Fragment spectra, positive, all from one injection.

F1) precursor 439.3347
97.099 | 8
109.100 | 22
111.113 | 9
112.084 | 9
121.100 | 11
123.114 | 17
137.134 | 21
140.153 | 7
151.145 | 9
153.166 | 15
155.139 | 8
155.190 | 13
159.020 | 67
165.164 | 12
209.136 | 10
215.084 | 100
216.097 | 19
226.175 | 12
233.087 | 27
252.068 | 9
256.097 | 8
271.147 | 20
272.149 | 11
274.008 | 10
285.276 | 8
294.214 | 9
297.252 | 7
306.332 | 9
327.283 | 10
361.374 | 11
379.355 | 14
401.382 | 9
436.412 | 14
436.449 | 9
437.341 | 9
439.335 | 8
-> Best ion formula, uncertain: C26H48O3P+. Eluted at 528 s.
Peaks: 439.335 = precursor; 271.147 = C14H24O3P+; 215.084 = C10H16O3P+; 165.164 = C12H21+; 159.020 = C6H8O3P+; 121.100 = C9H13+
Structure candidates for C26H47O3P [M+H]+, most likely first: didecyl phenyl phosphite, CCCCCCCCCCOP(OCCCCCCCCCC)Oc1ccccc1 (19%); bis(8-methylnonyl) phenyl phosphite, CC(C)CCCCCCCOP(OCCCCCCCC(C)C)Oc1ccccc1 (6%); (4-tert-butylphenyl) bis(2-ethylhexyl) phosphite, CCCCC(CC)COP(OCC(CC)CCCC)Oc1ccc(C(C)(C)C)cc1 (6%); [dodecoxy(octoxy)phosphoryl]benzene, CCCCCCCCCCCCOP(=O)(OCCCCCCCC)c1ccccc1 (5%); other (64%)

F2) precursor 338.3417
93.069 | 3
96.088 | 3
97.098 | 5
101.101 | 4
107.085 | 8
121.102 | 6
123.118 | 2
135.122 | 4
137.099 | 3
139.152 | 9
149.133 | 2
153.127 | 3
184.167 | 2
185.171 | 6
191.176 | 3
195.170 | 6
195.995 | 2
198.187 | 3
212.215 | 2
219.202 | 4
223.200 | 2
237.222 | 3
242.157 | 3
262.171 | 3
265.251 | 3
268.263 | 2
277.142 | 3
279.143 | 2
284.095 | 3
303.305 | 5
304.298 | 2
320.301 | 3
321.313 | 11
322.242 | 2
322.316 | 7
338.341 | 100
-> Composition C22H44NO+; not identified further. Eluted at 529 s.

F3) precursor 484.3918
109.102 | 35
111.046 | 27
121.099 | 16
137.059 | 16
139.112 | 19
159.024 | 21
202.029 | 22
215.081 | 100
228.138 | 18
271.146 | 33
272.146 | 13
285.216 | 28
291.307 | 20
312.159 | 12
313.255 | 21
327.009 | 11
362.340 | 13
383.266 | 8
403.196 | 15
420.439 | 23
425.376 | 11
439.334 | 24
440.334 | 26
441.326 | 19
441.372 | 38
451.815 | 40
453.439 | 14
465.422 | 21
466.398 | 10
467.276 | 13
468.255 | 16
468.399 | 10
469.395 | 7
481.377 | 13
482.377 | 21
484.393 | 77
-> Mass differences fit C2H7N to 439.334. Small ions: 109.102 C8H13+. Eluted at 527 s.

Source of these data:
Species: Homo sapiens
Acquired on: maXis
Preparation in this study: Saliva extracted with methanol-water (4:1); reverse-phase C18 LC-MS/MS, positive electrospray ionisation, maXis QTOF; features processed with MZmine2 and GNPS.
Sample metadata: method: C18 reverse phase, ESI positive, maXis; dentition stage: Mixed; material: saliva; clinical group: severe dental caries; extract: methanol-water (4:1)
Project: Children Saliva
Accession: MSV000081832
